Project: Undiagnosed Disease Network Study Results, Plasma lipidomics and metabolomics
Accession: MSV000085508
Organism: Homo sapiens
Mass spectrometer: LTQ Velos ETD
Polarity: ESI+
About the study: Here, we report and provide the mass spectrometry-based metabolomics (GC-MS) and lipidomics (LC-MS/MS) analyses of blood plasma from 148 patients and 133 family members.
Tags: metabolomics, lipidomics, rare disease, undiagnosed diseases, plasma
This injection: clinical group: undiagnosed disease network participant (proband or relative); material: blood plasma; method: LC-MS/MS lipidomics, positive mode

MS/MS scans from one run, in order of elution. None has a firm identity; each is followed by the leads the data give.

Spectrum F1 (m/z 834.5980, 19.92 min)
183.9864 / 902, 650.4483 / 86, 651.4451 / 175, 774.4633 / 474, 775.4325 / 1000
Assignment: Tentative composition C48H85NO8P+. A better scan would help confirm this. Some main peaks are unassigned, so the spectrum may be mixed.

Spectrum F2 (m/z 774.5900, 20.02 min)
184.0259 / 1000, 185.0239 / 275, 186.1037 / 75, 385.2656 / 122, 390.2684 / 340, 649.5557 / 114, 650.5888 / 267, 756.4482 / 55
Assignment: Tentative composition C46H80NO8+. A better scan would help confirm this. Some main peaks are unassigned, so the spectrum may be mixed.

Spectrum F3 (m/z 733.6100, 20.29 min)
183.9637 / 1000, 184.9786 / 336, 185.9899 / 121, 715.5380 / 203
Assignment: Candidate ion formulas, none certain: C42H86O7P+ (score 0.19, explains 64%).
